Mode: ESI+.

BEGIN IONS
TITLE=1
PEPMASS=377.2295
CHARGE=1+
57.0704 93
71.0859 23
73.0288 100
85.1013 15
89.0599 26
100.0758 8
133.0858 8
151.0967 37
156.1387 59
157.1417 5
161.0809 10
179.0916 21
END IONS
Low-mass fragments fit 156.1387 C9H18NO+, 73.0288 C3H5O2+, 57.0704 C4H9+. Ranked ion formulas (unconfirmed): C17H33N2O7+, score 0.47. Eluted at 5.7 min.

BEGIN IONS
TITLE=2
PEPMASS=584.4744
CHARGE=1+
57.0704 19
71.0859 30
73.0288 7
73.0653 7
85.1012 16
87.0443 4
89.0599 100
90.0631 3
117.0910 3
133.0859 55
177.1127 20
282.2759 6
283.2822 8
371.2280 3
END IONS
Peaks explained: 133.0859 C6H13O3+, 89.0599 C4H9O2+, 71.0859 C5H11+. [M+NH4]+ of C30H62O9; a weak lead is CCCCCCCCCCCCCCOCCOCCOCCOCCOCCOCCOCCOCCO or something close to it. Class: Organooxygen compounds. (p = 0.59). Eluted at 5.7 min.
Possible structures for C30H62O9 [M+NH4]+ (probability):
  CCCCCCCCCCCCCCOCCOCCOCCOCCOCCOCCOCCOCCO, p=0.59
  something else, p=0.41

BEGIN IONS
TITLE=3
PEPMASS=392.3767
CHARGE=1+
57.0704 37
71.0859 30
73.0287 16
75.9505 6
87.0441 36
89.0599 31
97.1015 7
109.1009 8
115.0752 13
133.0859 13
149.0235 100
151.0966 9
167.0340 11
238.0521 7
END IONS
Low-mass fragments fit 89.0599 C4H9O2+, 87.0441 C4H7O2+, 57.0704 C4H9+. Possible markers: 89.0599 (polyethylene glycol unit). Eluted at 5.7 min.

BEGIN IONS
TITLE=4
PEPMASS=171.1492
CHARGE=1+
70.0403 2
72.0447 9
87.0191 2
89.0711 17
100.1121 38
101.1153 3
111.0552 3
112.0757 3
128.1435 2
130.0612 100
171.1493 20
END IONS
C9H19N2O+; most likely C9H18N2O as [M+H]+. No structure assigned. Much of the strong signal is not assigned to this ion. Eluted at 5.8 min.

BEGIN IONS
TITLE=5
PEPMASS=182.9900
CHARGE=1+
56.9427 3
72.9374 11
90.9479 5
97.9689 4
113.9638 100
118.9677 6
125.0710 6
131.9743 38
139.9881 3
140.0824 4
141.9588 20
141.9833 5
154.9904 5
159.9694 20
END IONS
Likely inorganic or metal-containing ion. (p = 0.80). Eluted at 5.7 min.

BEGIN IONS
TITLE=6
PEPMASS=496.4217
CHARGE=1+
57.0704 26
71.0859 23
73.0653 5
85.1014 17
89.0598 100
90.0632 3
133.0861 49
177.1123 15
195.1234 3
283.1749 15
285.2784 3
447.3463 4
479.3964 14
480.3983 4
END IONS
Precursor loses NH3 to 479.3964. Main product ions: 283.1749 C12H27O7+, 85.1014 C6H13+, 71.0859 C5H11+, 57.0704 C4H9+. [M+NH4]+ of C26H54O7; a weak lead is 3,6,9,12,15,18-Hexaoxadotriacontan-1-ol, CCCCCCCCCCCCCCOCCOCCOCCOCCOCCOCCO or something close to it. Class: Organooxygen compounds. (p = 0.58). Eluted at 5.7 min.
Possible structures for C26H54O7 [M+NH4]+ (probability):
  3,6,9,12,15,18-Hexaoxadotriacontan-1-ol, CCCCCCCCCCCCCCOCCOCCOCCOCCOCCOCCO, p=0.58
  something else, p=0.42

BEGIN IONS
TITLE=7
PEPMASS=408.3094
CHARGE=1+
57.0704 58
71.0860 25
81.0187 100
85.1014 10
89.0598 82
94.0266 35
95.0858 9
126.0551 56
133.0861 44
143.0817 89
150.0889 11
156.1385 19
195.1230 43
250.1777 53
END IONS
Low-mass fragments fit 143.0817 C6H11N2O2+, 89.0598 C4H9O2+, 57.0704 C4H9+. Possible markers: 89.0598 (polyethylene glycol unit). Eluted at 5.7 min.

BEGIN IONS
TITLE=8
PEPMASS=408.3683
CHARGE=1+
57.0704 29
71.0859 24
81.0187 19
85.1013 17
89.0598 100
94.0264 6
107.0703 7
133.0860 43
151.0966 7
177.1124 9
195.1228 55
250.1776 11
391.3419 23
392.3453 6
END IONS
Precursor loses NH3 to 391.3419. [M+NH4]+ of C22H46O5; a weak lead is 2-[2-[2-(2-tetradecoxyethoxy)ethoxy]ethoxy]ethanol, CCCCCCCCCCCCCCOCCOCCOCCOCCO or something close to it. Class: Organooxygen compounds. (p = 0.69). Eluted at 5.7 min.
Possible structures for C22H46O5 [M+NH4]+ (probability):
  2-[2-[2-(2-tetradecoxyethoxy)ethoxy]ethoxy]ethanol, CCCCCCCCCCCCCCOCCOCCOCCOCCO, p=0.69
  something else, p=0.31

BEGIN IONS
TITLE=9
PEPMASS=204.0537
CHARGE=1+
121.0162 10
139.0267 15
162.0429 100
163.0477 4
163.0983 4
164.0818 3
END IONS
Precursor loses C2H2O to 162.0429. C8H11KN3O+; most likely C8H11N3O as [M+K]+. No structure assigned. This ion alone may not settle the call. (p = 0.80). Eluted at 5.8 min.

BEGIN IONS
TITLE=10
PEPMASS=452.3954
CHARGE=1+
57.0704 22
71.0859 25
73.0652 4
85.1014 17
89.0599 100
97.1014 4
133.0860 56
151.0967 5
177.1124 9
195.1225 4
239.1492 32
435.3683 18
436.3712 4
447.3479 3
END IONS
Precursor loses NH3 to 435.3683. Peaks explained: 435.3683 C24H51O6+, 239.1492 C10H23O6+, 71.0859 C5H11+, 57.0704 C4H9+. [M+NH4]+ of C24H50O6; a weak lead is CCCCCCCCCCCCCCOCCOCCOCCOCCOCCO or something close to it. Class: Organooxygen compounds. (p = 0.55). Eluted at 5.7 min.
Possible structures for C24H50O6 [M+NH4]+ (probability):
  CCCCCCCCCCCCCCOCCOCCOCCOCCOCCO, p=0.55
  something else, p=0.45

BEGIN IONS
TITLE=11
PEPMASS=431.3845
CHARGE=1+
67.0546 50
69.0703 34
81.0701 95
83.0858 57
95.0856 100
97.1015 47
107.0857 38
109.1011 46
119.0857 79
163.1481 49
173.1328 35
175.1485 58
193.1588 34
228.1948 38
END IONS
Low-mass fragments fit 119.0857 C9H11+, 95.0856 C7H11+, 81.0701 C6H9+. Ranked ion formulas (unconfirmed): C24H51N2O4+, score 0.66. Eluted at 5.7 min.

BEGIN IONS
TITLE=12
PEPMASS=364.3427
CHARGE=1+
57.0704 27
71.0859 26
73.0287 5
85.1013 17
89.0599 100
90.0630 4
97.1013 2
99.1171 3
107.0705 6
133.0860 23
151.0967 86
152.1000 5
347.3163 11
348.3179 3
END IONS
Precursor loses NH3 to 347.3163. Likely 2-[2-(2-tetradecoxyethoxy)ethoxy]ethanol, CCCCCCCCCCCCCCOCCOCCOCCO or a close isomer (C20H42O4, [M+NH4]+). Class: Organooxygen compounds. (p = 0.71). Eluted at 5.7 min.
Possible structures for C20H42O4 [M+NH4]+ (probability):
  2-[2-(2-tetradecoxyethoxy)ethoxy]ethanol, CCCCCCCCCCCCCCOCCOCCOCCO, p=0.71
  something else, p=0.29

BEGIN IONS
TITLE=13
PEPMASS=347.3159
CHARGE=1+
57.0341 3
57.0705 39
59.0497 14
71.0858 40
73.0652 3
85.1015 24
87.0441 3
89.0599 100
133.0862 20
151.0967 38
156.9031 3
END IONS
Likely 2-[2-(2-tetradecoxyethoxy)ethoxy]ethanol, CCCCCCCCCCCCCCOCCOCCOCCO or a close isomer (C20H42O4, [M+H]+). Class: Organooxygen compounds. (p = 0.71). Eluted at 5.7 min.
Possible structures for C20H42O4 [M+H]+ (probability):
  2-[2-(2-tetradecoxyethoxy)ethoxy]ethanol, CCCCCCCCCCCCCCOCCOCCOCCO, p=0.71
  something else, p=0.29

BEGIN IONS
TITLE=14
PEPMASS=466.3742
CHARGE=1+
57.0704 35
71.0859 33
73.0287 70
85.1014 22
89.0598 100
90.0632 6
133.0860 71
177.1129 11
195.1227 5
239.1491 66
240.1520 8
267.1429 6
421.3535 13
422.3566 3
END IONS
Precursor loses CH3NO to 421.3535. Assigned ions: 239.1491 C10H23O6+, 73.0287 C3H5O2+. C24H52NO7+; most likely C24H48O7 as [M+NH4]+. No structure assigned. Class: Carboxylic acids and derivatives. (p = 0.90). Eluted at 5.7 min.
Possible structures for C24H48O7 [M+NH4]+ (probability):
  CCCCCCCCCCCCCC(=O)OCCOCCOCCOCCOCCO, p=0.07
  CCCCCCCCCCCCCOCCOCCOCCOCCOCCOC=O (in silico), p=0.07
  CCCCCCCCCCCCOCCOCCOCCOCCOCCOC(C)=O, p=0.04
  something else, p=0.82

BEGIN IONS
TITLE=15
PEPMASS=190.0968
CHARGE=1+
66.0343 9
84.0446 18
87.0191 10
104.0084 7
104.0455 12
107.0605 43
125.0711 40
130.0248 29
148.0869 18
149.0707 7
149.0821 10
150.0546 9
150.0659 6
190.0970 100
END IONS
Precursor loses C2H2O to 148.0869. Tentative composition C10H12N3O+. A better scan would help confirm this. (p = 0.62). Eluted at 5.8 min.
Possible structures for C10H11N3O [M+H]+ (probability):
  Cc1cc(C)n2c(=O)cc(C)nc2n1 (in silico), p=0.12
  something else, p=0.88

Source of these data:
Instrument: Q Exactive
Study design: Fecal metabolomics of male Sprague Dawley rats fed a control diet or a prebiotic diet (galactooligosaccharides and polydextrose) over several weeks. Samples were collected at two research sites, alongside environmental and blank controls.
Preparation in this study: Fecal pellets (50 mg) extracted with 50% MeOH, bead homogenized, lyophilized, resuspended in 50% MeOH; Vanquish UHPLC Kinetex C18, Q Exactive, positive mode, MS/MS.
Run type: medium control
Material: water
Dataset: ONR RatStudy
Keywords: Sleep Deprivation
